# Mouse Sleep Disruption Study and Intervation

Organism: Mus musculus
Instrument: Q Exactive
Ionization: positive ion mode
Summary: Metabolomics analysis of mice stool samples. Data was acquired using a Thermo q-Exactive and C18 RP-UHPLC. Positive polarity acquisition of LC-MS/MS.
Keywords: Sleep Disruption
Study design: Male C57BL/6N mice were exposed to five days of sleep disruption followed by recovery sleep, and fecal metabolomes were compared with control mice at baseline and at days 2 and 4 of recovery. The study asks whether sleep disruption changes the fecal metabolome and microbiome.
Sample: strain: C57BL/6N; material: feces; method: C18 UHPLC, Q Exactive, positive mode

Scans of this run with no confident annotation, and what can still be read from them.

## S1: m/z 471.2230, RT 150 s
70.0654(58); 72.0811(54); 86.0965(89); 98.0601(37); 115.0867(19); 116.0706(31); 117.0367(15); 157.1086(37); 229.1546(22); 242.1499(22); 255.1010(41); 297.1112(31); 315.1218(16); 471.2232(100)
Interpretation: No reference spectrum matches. No formula scored well. Fragments with one fitting formula: 116.0706 C5H10NO2+, 115.0867 C5H11N2O+, 86.0965 C5H12N+, 72.0811 C4H10N+, 70.0654 C4H8N+. Commonly read as 86.0965 (leucine or isoleucine immonium), 70.0654 (proline immonium), though other structures fit.

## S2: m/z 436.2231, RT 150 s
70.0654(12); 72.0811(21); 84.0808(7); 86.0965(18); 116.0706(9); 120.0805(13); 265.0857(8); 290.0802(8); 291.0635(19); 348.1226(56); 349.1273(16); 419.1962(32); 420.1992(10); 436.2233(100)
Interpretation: C25H30N3O4+; most likely C25H29N3O4 as [M+H]+. No structure assigned.
Structure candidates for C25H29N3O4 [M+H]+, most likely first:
Cadabicine, O=C1C=Cc2ccc(O)c(c2)Oc2ccc(cc2)C=CC(=O)NCCCNCCCCN1, p=22%
O=C1C=Cc2ccc(cc2)Oc2cc(ccc2O)C=CC(=O)NCCCNCCCCN1 (in silico), p=6%
not listed, p=72%
Peak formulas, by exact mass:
70.0654 = C4H8N+
72.0811 = C4H10N+
84.0808 = C5H10N+
86.0965 = C5H12N+
116.0706 = C5H10NO2+
120.0805 = C8H10N+
265.0857 = C17H13O3+
290.0802 = C18H12NO3+
348.1226 = C21H18NO4+ (C4H12N2 lost)
419.1962 = C25H27N2O4+ (NH3 lost)
436.2233 = C25H30N3O4+ (precursor)

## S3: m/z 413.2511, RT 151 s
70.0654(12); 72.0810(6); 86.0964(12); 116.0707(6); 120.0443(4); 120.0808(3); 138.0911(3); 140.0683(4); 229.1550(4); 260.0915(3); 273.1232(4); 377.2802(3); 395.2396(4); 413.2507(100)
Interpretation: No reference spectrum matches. No formula scored well. Losses from the precursor: H2O to 395.2396. Fragments with one fitting formula: 120.0808 C8H10N+, 116.0707 C5H10NO2+, 86.0964 C5H12N+, 72.0810 C4H10N+, 70.0654 C4H8N+. Commonly read as 120.0808 (phenylalanine immonium), 86.0964 (leucine or isoleucine immonium), 70.0654 (proline immonium), though other structures fit.

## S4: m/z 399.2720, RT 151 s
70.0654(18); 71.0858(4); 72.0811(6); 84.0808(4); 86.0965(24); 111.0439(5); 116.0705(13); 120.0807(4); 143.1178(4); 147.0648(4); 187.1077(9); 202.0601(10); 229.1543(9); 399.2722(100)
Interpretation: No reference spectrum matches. No formula scored well. Fragments with one fitting formula: 120.0807 C8H10N+, 116.0705 C5H10NO2+, 86.0965 C5H12N+, 84.0808 C5H10N+, 72.0811 C4H10N+, 71.0858 C5H11+, 70.0654 C4H8N+. Commonly read as 120.0807 (phenylalanine immonium), 86.0965 (leucine or isoleucine immonium), 84.0808 (lysine or pipecolate immonium), though other structures fit.

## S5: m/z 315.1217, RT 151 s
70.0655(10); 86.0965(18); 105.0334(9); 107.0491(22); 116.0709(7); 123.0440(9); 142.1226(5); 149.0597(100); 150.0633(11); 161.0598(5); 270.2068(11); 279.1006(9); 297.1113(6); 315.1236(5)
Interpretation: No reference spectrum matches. No formula scored well. Fragments with one fitting formula: 116.0709 C5H10NO2+, 86.0965 C5H12N+, 70.0655 C4H8N+. Commonly read as 86.0965 (leucine or isoleucine immonium), though other structures fit.

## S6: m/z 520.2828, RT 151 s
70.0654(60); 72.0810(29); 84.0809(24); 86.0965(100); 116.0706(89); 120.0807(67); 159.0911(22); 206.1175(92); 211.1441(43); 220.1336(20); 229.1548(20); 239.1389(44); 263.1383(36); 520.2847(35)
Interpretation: C22H42N5O7S+; most likely C22H41N5O7S as [M+H]+. No structure assigned. This scan alone may not settle the call.
Peak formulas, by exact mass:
70.0654 = C4H8N+
72.0810 = C4H10N+
84.0809 = C5H10N+
86.0965 = C5H12N+
116.0706 = C5H10NO2+
120.0807 = C8H10N+
159.0911 = C10H11N2+
206.1175 = C12H16NO2+
211.1441 = C11H19N2O2+
220.1336 = C13H18NO2+
229.1548 = C11H21N2O3+
239.1389 = C12H19N2O3+
263.1383 = C14H19N2O3+
520.2847 = C22H42N5O7S+ (precursor)

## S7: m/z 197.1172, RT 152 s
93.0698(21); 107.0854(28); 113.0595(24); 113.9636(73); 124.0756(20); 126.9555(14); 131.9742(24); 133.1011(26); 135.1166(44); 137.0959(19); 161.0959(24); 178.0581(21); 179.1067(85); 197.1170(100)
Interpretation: Tentatively Loliolide, CC1(C)CC(O)CC2(C)OC(=O)C=C12 or a related isomer (C11H16O3, [M+H]+).
Structure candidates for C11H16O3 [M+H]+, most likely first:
Loliolide, CC1(C)CC(O)CC2(C)OC(=O)C=C12, p=29%
9-ethyl-9-hydroxy-4-oxatricyclo[5.2.1.02,6]decan-3-one, CCC1(O)CC2CC1C1C(=O)OCC21, p=6%
9-ethyl-8-hydroxy-4-oxatricyclo[5.2.1.02,6]decan-3-one, CCC1C(O)C2CC1C1C(=O)OCC21, p=5%
8-ethyl-9-hydroxy-4-oxatricyclo[5.2.1.02,6]decan-3-one, CCC1C(O)C2CC1C1COC(=O)C21, p=5%
8-hydroxy-5,5-dimethyl-4-oxatricyclo[5.2.1.02,6]decan-3-one, CC1(C)OC(=O)C2C3CC(O)C(C3)C21, p=5%
not listed, p=50%
Peak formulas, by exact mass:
93.0698 = C7H9+
107.0854 = C8H11+ (C3H6O3 lost)
113.0595 = C6H9O2+ (C5H8O lost)
133.1011 = C10H13+ (CH2O2 + H2O lost)
135.1166 = C10H15+ (CH2O3 lost)
137.0959 = C9H13O+ (C2H4O2 lost)
161.0959 = C11H13O+ (2 H2O lost)
179.1067 = C11H15O2+ (H2O lost)
197.1170 = C11H17O3+ (precursor)

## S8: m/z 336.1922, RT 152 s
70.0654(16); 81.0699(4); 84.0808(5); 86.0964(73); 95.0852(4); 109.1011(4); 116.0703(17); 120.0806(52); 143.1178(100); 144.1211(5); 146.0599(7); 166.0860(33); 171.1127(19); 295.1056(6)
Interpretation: Tentatively Gly-Leu-Phe, CC(C)CC(NC(=O)CN)C(=O)NC(Cc1ccccc1)C(=O)O or a related isomer (C17H25N3O4, [M+H]+).
Structure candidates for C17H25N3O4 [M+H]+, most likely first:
Gly-Leu-Phe, CC(C)CC(NC(=O)CN)C(=O)NC(Cc1ccccc1)C(=O)O, p=12%
Gly-Ile-Phe, CCC(C)C(NC(=O)CN)C(=O)NC(Cc1ccccc1)C(=O)O, p=4%
not listed, p=84%
Peak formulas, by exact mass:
70.0654 = C4H8N+
81.0699 = C6H9+
84.0808 = C5H10N+
86.0964 = C5H12N+
95.0852 = C7H11+
109.1011 = C8H13+
116.0703 = C5H10NO2+
120.0806 = C8H10N+
143.1178 = C7H15N2O+
146.0599 = C9H8NO+
166.0860 = C9H12NO2+
171.1127 = C8H15N2O2+
